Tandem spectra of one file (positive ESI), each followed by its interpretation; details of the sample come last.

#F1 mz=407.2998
- Main peaks: 81.0702 [C6H9+] / 89.0597 [C4H9O2+] / 133.0863 / 177.1115 / 311.2946 [C20H39O2+ (CH4O5 lost)]
- Other peaks: 80.0529 / 83.0857 [C6H11+] / 95.0643 / 97.0998 / 107.0709 [C4H11O3+] / 124.0833 / 133.0665 / 178.1149 / 219.2248 / 229.2087 / 265.1626 [C12H25O6+ (C9H18O lost)] / 267.2645 / 289.2865
ID: Tentative composition C21H43O7+. RT = 479 s

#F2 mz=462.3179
- Main peaks: 89.0590 / 133.0859 / 311.2953 [C20H39O2+ (C7H5NO3 lost)] / 312.2949
- Other peaks: 85.1045 / 144.0737 / 188.1080 / 228.1445 / 231.8973 / 239.1525 / 255.1477 / 267.2744 / 279.6955 / 283.1703 / 283.2643 [C18H35O2+ (C9H9NO3 lost)] / 313.3024 / 394.7350 / 421.2358
ID: Tentative composition C27H44NO5+. A better scan would help confirm this. RT = 476 s.
Chance of each structure for C27H40O5 [M+NH4]+: Nummularogenin, CC1CCC2(OC1)OC1CC3C4CCC5CC(O)C(=O)CC5(C)C4CC(=O)C3(C)C1C2C 0.07; CC1CCC2(OC1)OC1CC3C4CCC5CC(O)CCC5(C)C4C(=O)C(=O)C3(C)C1C2C 0.06; Kammogenin, CC1CCC2(OC1)OC1CC3C4CC=C5CC(O)C(O)CC5(C)C4CC(=O)C3(C)C1C2C 0.05; CC1COC2(OC3CC4C5CCC6CC(O)CCC6(C)C5CC(=O)C4(C)C3C2C)C(=O)C1 0.03; other 0.79

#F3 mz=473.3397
- Main peaks: 89.0594 / 133.0854 / 177.1121 / 311.2939 [C20H39O2+ (C11H7Na lost)] / 312.2971
- Other peaks: 95.0859 [C7H11+] / 102.0688 / 117.0886 / 199.1273 / 221.1370 / 267.2679 [C18H35O+] / 283.2650
ID: Tentatively Phylloquinone, CC(=CCC1=C(C)C(=O)c2ccccc2C1=O)CCCC(C)CCCC(C)CCCC(C)C or a related isomer (C31H46O2, [M+Na]+). A better scan would help confirm this. RT = 475 s.
Chance of each structure for C31H46O2 [M+Na]+: Phylloquinone, CC(=CCC1=C(C)C(=O)c2ccccc2C1=O)CCCC(C)CCCC(C)CCCC(C)C 0.53; other 0.47

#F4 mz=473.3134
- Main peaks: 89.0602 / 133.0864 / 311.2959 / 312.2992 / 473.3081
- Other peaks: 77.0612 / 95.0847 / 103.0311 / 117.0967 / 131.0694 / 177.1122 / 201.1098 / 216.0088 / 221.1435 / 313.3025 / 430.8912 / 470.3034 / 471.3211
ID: Tentative composition C25H45O8+. A better scan would help confirm this. RT = 476 s

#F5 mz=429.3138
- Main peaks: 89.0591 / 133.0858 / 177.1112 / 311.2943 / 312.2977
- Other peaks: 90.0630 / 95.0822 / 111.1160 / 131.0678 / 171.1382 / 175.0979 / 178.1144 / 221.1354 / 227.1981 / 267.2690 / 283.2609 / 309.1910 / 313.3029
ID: Tentative composition C26H41N2O3+. A better scan would help confirm this. RT = 477 s

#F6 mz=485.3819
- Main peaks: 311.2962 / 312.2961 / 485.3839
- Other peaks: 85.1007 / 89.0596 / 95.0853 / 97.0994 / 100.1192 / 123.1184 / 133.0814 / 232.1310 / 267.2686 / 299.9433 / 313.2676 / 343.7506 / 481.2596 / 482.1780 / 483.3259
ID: Tentative composition C28H53O6+. A better scan would help confirm this. RT = 476 s

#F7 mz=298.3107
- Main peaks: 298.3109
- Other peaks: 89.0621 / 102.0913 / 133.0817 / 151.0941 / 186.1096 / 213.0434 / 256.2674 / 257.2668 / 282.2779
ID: C19H40NO+; most likely C19H39NO as [M+H]+. No structure assigned. RT = 477 s

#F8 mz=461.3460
- Main peaks: 283.2615 [C18H35O2+ (C7H14O5 lost)] / 284.2688
- Other peaks: 83.0882 / 133.0832 / 143.1137 / 179.0253 / 219.0867 / 285.2709 / 311.2910 / 312.3005 / 313.2977 / 421.2634
ID: Tentative composition C25H49O7+. A better scan would help confirm this. RT = 479 s.
Chance of each structure for C25H48O7 [M+H]+: CCCCCCCCCCCCCCCC(=O)OCCOCCOCCOCCC(=O)O 0.09; CCCCCCCCCCCCCCCC(=O)OCCOCCOCCOCC(=O)OC 0.07; other 0.84

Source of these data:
Sample origin: Homo sapiens
Mass spectrometer: maXis impact HD
Run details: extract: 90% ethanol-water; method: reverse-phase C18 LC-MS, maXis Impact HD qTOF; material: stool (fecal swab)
Data set: American Gut Phase 1 - Metabolomics
Accession: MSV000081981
